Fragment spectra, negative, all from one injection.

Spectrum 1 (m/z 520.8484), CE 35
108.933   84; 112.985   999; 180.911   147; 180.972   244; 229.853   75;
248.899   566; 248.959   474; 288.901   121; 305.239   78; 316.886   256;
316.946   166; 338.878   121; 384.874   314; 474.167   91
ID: Likely inorganic or metal-containing ion. (p = 0.80) The spectrum may be mixed. Retention 1.1 min.

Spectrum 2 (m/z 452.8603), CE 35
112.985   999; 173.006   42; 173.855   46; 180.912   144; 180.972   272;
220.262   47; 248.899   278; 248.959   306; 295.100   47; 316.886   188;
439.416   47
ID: Likely inorganic or metal-containing ion. (p = 0.80) The spectrum may be mixed. Retention 1.1 min.

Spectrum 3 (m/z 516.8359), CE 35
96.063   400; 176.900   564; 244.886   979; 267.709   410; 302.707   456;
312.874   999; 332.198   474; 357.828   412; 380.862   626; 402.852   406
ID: Likely inorganic or metal-containing ion. (p = 0.65) The spectrum may be mixed. Retention 1.1 min.

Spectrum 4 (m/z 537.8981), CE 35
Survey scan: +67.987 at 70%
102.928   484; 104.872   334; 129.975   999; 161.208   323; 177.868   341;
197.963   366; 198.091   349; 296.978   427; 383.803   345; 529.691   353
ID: Likely inorganic or metal-containing ion. (p = 0.65). Retention 1.1 min.

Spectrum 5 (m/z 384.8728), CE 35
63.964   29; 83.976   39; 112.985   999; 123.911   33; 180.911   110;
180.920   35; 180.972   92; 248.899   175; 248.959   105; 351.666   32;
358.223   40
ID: Likely inorganic or metal-containing ion. (p = 0.80) The spectrum may be mixed. Retention 1.2 min.

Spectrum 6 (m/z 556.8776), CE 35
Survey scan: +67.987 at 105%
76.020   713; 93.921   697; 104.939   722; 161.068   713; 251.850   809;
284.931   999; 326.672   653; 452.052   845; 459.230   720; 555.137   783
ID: Likely inorganic or metal-containing ion. This scan alone may not settle the call. (p = 0.78). Retention 1.2 min.

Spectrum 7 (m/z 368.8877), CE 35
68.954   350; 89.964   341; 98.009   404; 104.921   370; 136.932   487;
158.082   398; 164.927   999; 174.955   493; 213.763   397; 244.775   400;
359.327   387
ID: Likely inorganic or metal-containing ion. (p = 0.65) The spectrum may be mixed. Retention 1.2 min.

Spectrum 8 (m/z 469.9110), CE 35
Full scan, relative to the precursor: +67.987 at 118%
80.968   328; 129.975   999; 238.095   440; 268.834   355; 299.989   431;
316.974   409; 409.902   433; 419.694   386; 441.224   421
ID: Likely inorganic or metal-containing ion. (p = 0.65). Retention 1.3 min.

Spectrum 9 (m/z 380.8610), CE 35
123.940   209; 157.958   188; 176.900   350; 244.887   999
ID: Likely inorganic or metal-containing ion. (p = 0.65) The spectrum may be mixed. Retention 1.3 min.

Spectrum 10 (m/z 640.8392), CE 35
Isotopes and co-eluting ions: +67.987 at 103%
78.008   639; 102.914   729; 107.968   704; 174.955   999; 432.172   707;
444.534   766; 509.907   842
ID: Likely inorganic or metal-containing ion. (p = 0.65). Retention 1.3 min.

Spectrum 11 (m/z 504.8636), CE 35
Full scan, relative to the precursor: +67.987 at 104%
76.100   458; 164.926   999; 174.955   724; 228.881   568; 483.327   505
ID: Likely inorganic or metal-containing ion. (p = 0.65). Retention 1.3 min.

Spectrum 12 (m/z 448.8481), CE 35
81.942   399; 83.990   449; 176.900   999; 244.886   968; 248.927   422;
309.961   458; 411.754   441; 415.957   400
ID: Likely inorganic or metal-containing ion. (p = 0.65) The spectrum may be mixed. Retention 1.4 min.

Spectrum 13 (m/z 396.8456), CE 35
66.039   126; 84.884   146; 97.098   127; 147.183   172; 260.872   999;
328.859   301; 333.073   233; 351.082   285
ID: Likely inorganic or metal-containing ion. (p = 0.80) The spectrum may be mixed. Retention 1.4 min.

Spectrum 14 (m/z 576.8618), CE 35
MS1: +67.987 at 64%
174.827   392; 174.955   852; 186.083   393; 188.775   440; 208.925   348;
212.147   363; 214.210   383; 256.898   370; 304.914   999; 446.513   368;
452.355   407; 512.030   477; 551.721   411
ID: Likely inorganic or metal-containing ion. (p = 0.65). Retention 1.4 min.

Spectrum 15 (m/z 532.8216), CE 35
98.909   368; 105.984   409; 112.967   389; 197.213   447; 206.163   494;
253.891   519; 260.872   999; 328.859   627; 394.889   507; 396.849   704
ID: Likely inorganic or metal-containing ion. (p = 0.65) The spectrum may be mixed. Retention 1.4 min.

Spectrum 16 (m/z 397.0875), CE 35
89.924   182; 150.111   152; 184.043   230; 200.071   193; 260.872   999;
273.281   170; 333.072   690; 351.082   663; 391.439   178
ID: Likely metal adduct ion. (p = 0.51) The spectrum may be mixed. Retention 1.4 min.

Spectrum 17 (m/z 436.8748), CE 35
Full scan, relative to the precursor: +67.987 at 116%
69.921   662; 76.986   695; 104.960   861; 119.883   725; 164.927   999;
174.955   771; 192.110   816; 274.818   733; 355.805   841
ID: Likely inorganic or metal-containing ion. (p = 0.65). Retention 1.4 min.

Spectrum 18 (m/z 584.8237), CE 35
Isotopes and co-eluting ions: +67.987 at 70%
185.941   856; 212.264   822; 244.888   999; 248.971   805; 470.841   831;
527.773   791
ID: Likely inorganic or metal-containing ion. (p = 0.65). Retention 1.4 min.

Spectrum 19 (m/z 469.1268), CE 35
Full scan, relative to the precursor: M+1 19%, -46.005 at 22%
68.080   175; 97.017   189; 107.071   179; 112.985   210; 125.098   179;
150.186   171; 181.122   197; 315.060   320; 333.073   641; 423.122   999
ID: Losses from the precursor: CH2O2 to 423.122. Formula: undetermined. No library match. Retention 1.4 min.

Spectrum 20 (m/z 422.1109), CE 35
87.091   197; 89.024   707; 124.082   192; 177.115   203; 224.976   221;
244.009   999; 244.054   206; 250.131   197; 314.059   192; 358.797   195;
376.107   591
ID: Losses from the precursor: CH2O2 to 376.107. Formula: undetermined. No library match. The spectrum may be mixed. Retention 1.5 min.

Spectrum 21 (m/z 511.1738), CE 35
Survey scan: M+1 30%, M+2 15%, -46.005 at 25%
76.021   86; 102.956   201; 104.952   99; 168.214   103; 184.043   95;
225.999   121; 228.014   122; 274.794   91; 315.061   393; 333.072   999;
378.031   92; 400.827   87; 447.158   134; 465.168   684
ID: Losses from the precursor: CH2O2 to 465.168, CH2O2 + H2O to 447.158. Formula: undetermined. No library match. Retention 1.5 min.

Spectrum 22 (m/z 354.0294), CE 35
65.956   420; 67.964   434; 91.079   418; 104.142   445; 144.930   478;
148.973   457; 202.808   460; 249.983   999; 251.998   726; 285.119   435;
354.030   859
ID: Likely inorganic or metal-containing ion. (p = 0.65). Retention 1.5 min.

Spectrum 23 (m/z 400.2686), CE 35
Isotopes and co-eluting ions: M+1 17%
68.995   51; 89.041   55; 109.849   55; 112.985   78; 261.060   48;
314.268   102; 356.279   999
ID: Tentative composition C21H38NO6-. (p = 0.59). Retention 1.5 min.
Fragment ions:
- 356.279 C20H38NO4-
- 314.268 C18H36NO3-
- 89.041 C7H5-

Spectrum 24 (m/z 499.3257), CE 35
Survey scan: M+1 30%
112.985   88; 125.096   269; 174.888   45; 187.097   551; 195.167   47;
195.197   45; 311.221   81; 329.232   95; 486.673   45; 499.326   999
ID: C27H47O8-; most likely C27H48O8 as [M-H]-. No structure assigned. (p = 0.83). Retention 1.6 min.
Fragment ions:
- 499.326 C27H47O8- precursor
- 329.232 C18H33O5-
- 311.221 C18H31O4-
- 187.097 C9H15O4-
- 125.096 C8H13O-

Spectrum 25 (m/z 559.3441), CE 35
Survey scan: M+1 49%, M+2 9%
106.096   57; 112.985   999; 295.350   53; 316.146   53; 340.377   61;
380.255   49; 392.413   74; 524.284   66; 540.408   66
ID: Tentative composition C29H51O10-. This ion alone may not settle the call. Some main peaks are unassigned, so the spectrum may be mixed. Retention 1.6 min.

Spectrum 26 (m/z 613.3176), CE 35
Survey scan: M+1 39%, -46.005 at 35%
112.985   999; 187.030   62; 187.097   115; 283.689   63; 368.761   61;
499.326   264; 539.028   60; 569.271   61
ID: Tentative composition C29H48F3O10-. This ion alone may not settle the call. (p = 0.83). Retention 1.6 min.
Fragment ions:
- 187.097 C9H15O4-
- 112.985 C2F3O2-

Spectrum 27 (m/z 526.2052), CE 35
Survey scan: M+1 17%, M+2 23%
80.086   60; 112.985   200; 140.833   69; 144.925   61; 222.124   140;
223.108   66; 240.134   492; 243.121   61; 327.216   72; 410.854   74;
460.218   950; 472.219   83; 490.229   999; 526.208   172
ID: C23H33ClN5O7-; most likely C23H33N5O7 as [M+Cl]-. No structure assigned. (p = 0.81). Retention 1.6 min.
Fragment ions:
- 526.208 C23H33ClN5O7- precursor
- 490.229 C23H32N5O7-
- 472.219 C23H30N5O6-
- 460.218 C22H30N5O6-

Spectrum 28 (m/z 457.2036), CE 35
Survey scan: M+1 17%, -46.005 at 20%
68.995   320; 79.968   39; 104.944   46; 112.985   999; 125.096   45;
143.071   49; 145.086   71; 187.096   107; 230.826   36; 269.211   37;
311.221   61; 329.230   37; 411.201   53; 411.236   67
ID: Tentative composition C20H38ClO7S-. This ion alone may not settle the call. Some main peaks are unassigned, so the spectrum may be mixed. Retention 1.7 min.

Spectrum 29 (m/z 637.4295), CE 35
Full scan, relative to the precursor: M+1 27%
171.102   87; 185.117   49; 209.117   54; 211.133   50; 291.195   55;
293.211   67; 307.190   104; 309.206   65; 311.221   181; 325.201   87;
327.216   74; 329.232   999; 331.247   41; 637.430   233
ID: C36H61O9-; most likely C36H62O9 as [M-H]-. No structure assigned. (p = 0.81). Retention 1.7 min.
Fragment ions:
- 637.430 C36H61O9- precursor
- 331.247 C18H35O5-
- 329.232 C18H33O5-
- 327.216 C18H31O5-
- 325.201 C18H29O5-
- 311.221 C18H31O4-
- 309.206 C18H29O4-
- 307.190 C18H27O4-
- 293.211 C18H29O3-
- 291.195 C18H27O3-
- 211.133 C12H19O3-
- 209.117 C12H17O3-
- 185.117 C10H17O3-
- 171.102 C9H15O3-

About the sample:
Species: Homo sapiens
MS platform: Obitrap ID-X Tribrid
Study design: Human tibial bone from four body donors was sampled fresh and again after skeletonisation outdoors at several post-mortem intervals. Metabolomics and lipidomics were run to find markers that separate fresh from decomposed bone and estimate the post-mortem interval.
Clinical group: deceased body donor
Material: tibial bone
Decomposition stage: Skeletonised
Method: HILIC, negative ESI, metabolomics
Time: 872 days post-mortem
Dataset: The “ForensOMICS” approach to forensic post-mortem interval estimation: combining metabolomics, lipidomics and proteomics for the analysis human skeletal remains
